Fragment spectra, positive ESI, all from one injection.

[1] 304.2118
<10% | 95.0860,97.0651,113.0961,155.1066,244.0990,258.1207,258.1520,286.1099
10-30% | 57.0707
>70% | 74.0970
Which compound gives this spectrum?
Candidate ion formulas, none certain: C15H30NO5+ (52% of fragment height). Under C15H30NO5+: main product ions: 155.1066 C9H15O2+, 113.0961 C7H13O+, 97.0651 C6H9O+, 95.0860 C7H11+, 74.0970 C4H12N+, 57.0707 C4H9+. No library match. Eluted at 3.9 min.

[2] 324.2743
<10% | 57.0705 [C4H9+],69.0703,96.0811,97.0844,110.0604,114.0917,117.0910 [C6H13O2+],133.1014,145.1012,152.1068 [C9H14NO+],194.1177,219.0719,232.0987,260.1297,264.0895,278.1046,278.1409,288.1247,306.0980,306.1357
10-30% | 59.0498 [C3H7O+]
>70% | 74.0970
Best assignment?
Tentative composition C16H38NO5+. Eluted at 3.8 min.

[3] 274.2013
<10% | 114.0915,142.0863 [C7H12NO2+],158.0964 [C11H12N+],172.1128 [C12H14N+],184.1119,186.1288 [C13H16N+ (loss of CH12O4)],188.1443 [C13H18N+ (loss of CH10O4)],200.1437,228.1059,256.0992
10-30% | 57.0706 [C4H9+],160.1120 [C11H14N+],214.1589,256.2055
>70% | 74.0970 [C4H12N+]
Which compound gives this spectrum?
The ion is C14H28NO4+. A better scan would help confirm this. Eluted at 3.6 min.

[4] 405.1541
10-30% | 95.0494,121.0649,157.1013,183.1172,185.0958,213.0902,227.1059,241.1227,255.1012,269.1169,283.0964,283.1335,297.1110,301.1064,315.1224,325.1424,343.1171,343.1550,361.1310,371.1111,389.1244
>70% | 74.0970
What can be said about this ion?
Tentative composition C21H25O8+. This ion alone may not settle the call. Eluted at 3.7 min.

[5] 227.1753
<10% | 82.0658 [C5H8N+],83.0497,83.0861 [C6H11+],96.0813,110.0605 [C6H8NO+],111.0443,114.0916 [C6H12NO+],117.1390,181.1020,182.1537 [C11H20NO+ (loss of CH3NO)],199.1112,199.1803 [C11H23N2O+ (loss of CO)],210.1494,213.1782,217.8674
10-30% | 55.0549 [C4H7+],141.1149,209.1645 [C12H21N2O+ (loss of H2O)],227.1758 [C12H23N2O2+ precursor]
>70% | 100.1124 [C6H14N+]
Annotation?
C12H23N2O2+; most likely C12H22N2O2 as [M+H]+. No structure assigned. Eluted at 3.5 min.
Candidates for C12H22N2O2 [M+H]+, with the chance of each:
- 23% 1,8-diazacyclotetradecane-2,7-dione, O=C1CCCCC(=O)NCCCCCCN1
- 77% something else

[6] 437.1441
10-30% | 95.0497 [C6H7O+],159.0803 [C11H11O+],161.0591,171.0802 [C12H11O+],189.0907 [C12H13O2+],211.1122 [C15H15O+],215.1069 [C14H15O2+],225.0913 [C15H13O2+],231.1012,243.1013 [C15H15O3+],265.1226 [C18H17O2+],267.1025 [C17H15O3+],269.1172 [C17H17O3+],281.1159,285.1111,309.1115,327.1216,373.1293 [C20H21O7+ (loss of CH2O2 + H2O)]
30-70% | 218.7473,419.1361,437.1464 [C21H25O10+ precursor]
>70% | 74.0971
Identity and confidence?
Tentative composition C21H25O10+. Eluted at 3.4 min.

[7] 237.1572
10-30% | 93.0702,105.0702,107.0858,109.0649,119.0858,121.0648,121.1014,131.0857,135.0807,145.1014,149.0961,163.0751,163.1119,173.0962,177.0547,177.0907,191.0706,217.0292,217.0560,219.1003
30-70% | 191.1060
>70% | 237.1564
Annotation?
Formula: undetermined. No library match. Eluted at 4.0 min.

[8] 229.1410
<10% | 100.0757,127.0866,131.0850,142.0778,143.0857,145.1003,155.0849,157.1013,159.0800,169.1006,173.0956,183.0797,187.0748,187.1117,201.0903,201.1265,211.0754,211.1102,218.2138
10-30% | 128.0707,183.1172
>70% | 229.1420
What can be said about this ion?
Formula: undetermined. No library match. Eluted at 3.7 min.

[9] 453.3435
<10% | 69.0341 [C4H5O+],69.0704 [C5H9+],95.0495 [C6H7O+],96.0813 [C6H10N+],97.0653 [C6H9O+],132.1022 [C6H14NO2+],199.0747,201.0910 [C13H13O2+],209.1650 [C12H21N2O+],227.1058,227.1754 [C12H23N2O2+],245.1861 [C12H25N2O3+],283.0976,285.1140,299.1289,340.2587,341.2436 [C18H33N2O4+],435.1286
10-30% | 74.0970 [C4H12N+],114.0916 [C6H12NO+],228.1590
>70% | 453.3433 [C24H45N4O4+ precursor]
Identity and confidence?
C24H45N4O4+; most likely C24H44N4O4 as [M+H]+. No structure assigned. A better scan would help confirm this. Eluted at 3.5 min.
Candidates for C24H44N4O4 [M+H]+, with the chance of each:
- 16% O=C1CCCCCNC(=O)CCCCCNC(=O)CCCCCNC(=O)CCCCCN1
- 84% something else

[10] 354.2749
<10% | 57.0704 [C4H9+],69.0705 [C5H9+],79.0545 [C6H7+],97.0651 [C6H9O+],129.0914 [C7H13O2+],145.1011 [C11H13+],146.1173 [C7H16NO2+],203.1073,222.7856,241.1910 [C13H25N2O2+],290.1062,290.1411,308.1484,318.1377,319.1171,336.1081,336.1461
10-30% | 74.0970 [C4H12N+],96.0812 [C6H10N+],114.0916 [C6H12NO+],242.1749 [C13H24NO3+]
>70% | 354.2748 [C19H36N3O3+ precursor]
What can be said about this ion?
Tentative composition C19H36N3O3+. Eluted at 3.8 min.

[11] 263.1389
<10% | 110.0606 [C6H8NO+],119.0856 [C9H11+],131.0857 [C10H11+],133.1011 [C10H13+],143.0854 [C11H11+],145.1010 [C11H13+],147.0806 [C10H11O+],157.1013 [C12H13+],161.0961 [C11H13O+],171.1166 [C13H15+ (loss of CH4N2O3)],173.0965 [C12H13O+ (loss of C2H6N2O2)],175.0747,175.1118 [C12H15O+ (loss of C2H4N2O2)],189.0904,199.1116,203.0705 [C12H11O3+ (loss of C2H8N2)],203.1050,217.0846,245.1174
10-30% | 152.0706 [C8H10NO2+],217.1209
>70% | 263.1391 [C14H19N2O3+ precursor]
What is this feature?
Tentative composition C14H19N2O3+. Eluted at 3.8 min.

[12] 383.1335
10-30% | 119.0860 [C9H11+],147.0803 [C10H11O+],159.0802 [C11H11O+],161.0959 [C11H13O+],173.0960 [C12H13O+],175.0755 [C11H11O2+],185.0959 [C13H13O+],187.0751 [C12H11O2+],189.0912 [C12H13O2+],213.0904,215.1059,231.1017 [C14H15O3+],255.1007,257.1168,259.0961,273.1117,301.1074 [C17H17O5+ (loss of CH6O4)],301.1446,319.1179 [C17H19O6+ (loss of CH2O2 + H2O)],347.1122,365.1242 [C18H21O8+ (loss of H2O)]
>70% | 74.0970
Identity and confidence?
C18H23O9+; most likely C18H22O9 as [M+H]+. No structure assigned. Eluted at 3.9 min.

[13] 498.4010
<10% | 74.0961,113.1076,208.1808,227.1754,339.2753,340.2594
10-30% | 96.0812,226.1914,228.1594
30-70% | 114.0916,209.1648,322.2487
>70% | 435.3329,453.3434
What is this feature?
Neutral losses: C2H7N to 453.3434. By mass alone: 114.0916 C6H12NO+, 113.1076 C6H13N2+, 96.0812 C6H10N+. Formula: undetermined. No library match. Eluted at 3.8 min.

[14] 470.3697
<10% | 62.0884,68.0136 [C3H2NO+],71.0990,83.0496 [C5H7O+],109.0656 [C7H9O+],113.1074 [C6H13N2+],197.0973 [C14H13O+],218.9561,226.1914 [C12H24N3O+],269.1164,303.3280,384.4377
10-30% | 57.0706 [C4H9+],96.0812 [C6H10N+],114.0914 [C6H12NO+],209.1652 [C12H21N2O+],218.9303,322.2478,435.3322
30-70% | 453.3425
>70% | 74.0971 [C4H12N+]
Identity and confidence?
C24H48N5O4+; most likely C24H47N5O4 as [M+H]+. No structure assigned. A better scan would help confirm this. Eluted at 3.8 min.
Candidates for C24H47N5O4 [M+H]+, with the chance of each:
- 11% NCCCCCC(=O)NCCCCCC(=O)NCCCCCC(=O)NCCCCCC(N)=O (in silico)
- 89% something else

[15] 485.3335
<10% | 57.0706 [C4H9+],75.1004,96.0810 [C6H10N+],97.0653 [C6H9O+],111.0443 [C6H7O2+],206.1168,218.8734,218.8996,224.1276,245.1856,355.2207,467.3224,485.3343 [C24H45N4O6+ precursor]
10-30% | 100.1126 [C6H14N+],128.0707 [C6H10NO2+],182.1535,228.1592 [C12H22NO3+],241.1532,337.2134 [C18H29N2O4+]
30-70% | 74.0970 [C4H12N+],210.1488 [C12H20NO2+]
>70% | 114.0916 [C6H12NO+]
Which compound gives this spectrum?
C24H45N4O6+; most likely C24H44N4O6 as [M+H]+. No structure assigned. A better scan would help confirm this. Eluted at 3.8 min.

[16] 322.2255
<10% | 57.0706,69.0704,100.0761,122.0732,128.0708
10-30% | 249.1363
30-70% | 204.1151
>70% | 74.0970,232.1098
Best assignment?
By mass alone: 74.0970 C4H12N+. Candidate ion formulas, none certain: C14H33N3O3P+ (59% of fragment height). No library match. Eluted at 4.0 min.

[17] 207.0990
<10% | 93.0703 [C7H9+],109.0650 [C7H9O+ (loss of C3H7NaO2)],123.0806 [C8H11O+ (loss of C2H5NaO2)],135.0803 [C9H11O+ (loss of CH5NaO2)],137.0960 [C9H13O+ (loss of CH3NaO2)],147.1166,179.1060
10-30% | 91.0548 [C7H7+],105.0700 [C8H9+],107.0860 [C8H11+],119.0857 [C9H11+ (loss of CH5NaO3)],133.0648 [C9H9O+ (loss of CH7NaO2)],133.1010 [C10H13+ (loss of H3NaO3)],143.0857,147.0805 [C10H11O+ (loss of H5NaO2)],161.0597,165.0907 [C10H13O2+ (loss of H3NaO)],189.0546,189.0906
30-70% | 73.0654 [C4H9O+],161.0961
>70% | 207.0986 [C10H16NaO3+ precursor]
Best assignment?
C10H16NaO3+; most likely C10H16O3 as [M+Na]+. No structure assigned. Eluted at 3.8 min.

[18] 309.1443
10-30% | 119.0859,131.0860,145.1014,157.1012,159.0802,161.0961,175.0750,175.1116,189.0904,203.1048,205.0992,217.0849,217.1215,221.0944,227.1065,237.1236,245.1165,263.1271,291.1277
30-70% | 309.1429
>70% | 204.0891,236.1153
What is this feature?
By mass alone: 161.0961 C11H13O+, 157.1012 C12H13+, 145.1014 C11H13+, 131.0860 C10H11+, 119.0859 C9H11+. Formula: undetermined. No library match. Eluted at 3.7 min.

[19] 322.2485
<10% | 74.0971 [C4H12N+],79.0548,208.1812,218.1471,276.1252,304.1195,304.1544
10-30% | 69.0705 [C5H9+],113.1076 [C6H13N2+],226.1912 [C12H24N3O+ (loss of C6H8O)]
30-70% | 96.0812 [C6H10N+],114.0916 [C6H12NO+]
>70% | 209.1649 [C12H21N2O+],322.2483 [C18H32N3O2+ precursor]
Annotation?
Tentative composition C18H32N3O2+. Eluted at 3.8 min.

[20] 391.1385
10-30% | 143.0852 [C11H11+],147.0802 [C10H11O+],163.0748 [C10H11O2+],169.1004,173.0957 [C12H13O+],215.1058,227.1062,239.1060,257.1174 [C16H17O3+],267.1017 [C17H15O3+],281.1147
30-70% | 157.1009 [C12H13+],185.0960 [C13H13O+],211.1112,213.0910 [C14H13O2+],285.1120 [C17H17O4+],299.1280 [C18H19O4+ (loss of C2H4O4)],327.1223,345.1342 [C19H21O6+ (loss of CH2O2)],373.1310
>70% | 74.0968,333.1513
Annotation?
C20H23O8+; most likely C20H22O8 as [M+H]+. No structure assigned. Eluted at 3.4 min.

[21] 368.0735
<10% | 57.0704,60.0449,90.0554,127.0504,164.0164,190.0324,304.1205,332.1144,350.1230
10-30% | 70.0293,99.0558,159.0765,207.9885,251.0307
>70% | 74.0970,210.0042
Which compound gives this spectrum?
Candidate ion formulas, none certain: C15H18N3O4S2+ (77% of fragment height). If right, neutral C15H17N3O4S2, [M+H]+. Under C15H18N3O4S2+: peaks explained: 251.0307 C11H11N2OS2+, 210.0042 C9H8NOS2+, 207.9885 C9H6NOS2+, 190.0324 C10H8NOS+, 164.0164 C8H6NOS+, 159.0765 C6H11N2O3+, 127.0504 C5H7N2O2+, 99.0558 C4H7N2O+, 74.0970 C4H12N+, 70.0293 C3H4NO+, 57.0704 C4H9+. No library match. Eluted at 3.6 min.

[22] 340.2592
<10% | 79.0547 [C6H7+],97.0652 [C6H9O+],115.0755 [C6H11O2+],228.1593 [C12H22NO3+]
10-30% | 69.0705 [C5H9+],226.1913 [C12H24N3O+]
30-70% | 113.1076 [C6H13N2+],227.1752 [C12H23N2O2+],322.2485
>70% | 96.0812 [C6H10N+],114.0915 [C6H12NO+],209.1647 [C12H21N2O+],340.2591 [C18H34N3O3+ precursor]
Identity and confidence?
[M+H]+ of C18H33N3O3, probably O=C1CCCCCNC(=O)CCCCCNC(=O)CCCCCN1. Eluted at 3.8 min.
Candidates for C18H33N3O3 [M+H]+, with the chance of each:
- 75% O=C1CCCCCNC(=O)CCCCCNC(=O)CCCCCN1
- 25% something else

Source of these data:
Source given for the study: environmental samples
Acquired on: Q Exactive
Preparation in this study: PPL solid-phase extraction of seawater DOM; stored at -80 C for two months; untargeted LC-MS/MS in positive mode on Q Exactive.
Setting: shipboard incubation experiment
Method: LC-MS/MS positive mode, Q Exactive
Material: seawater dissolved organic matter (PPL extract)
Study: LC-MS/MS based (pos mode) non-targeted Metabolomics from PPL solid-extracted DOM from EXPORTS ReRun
Tags: dom, EXPORTS, Marine Metabolomics
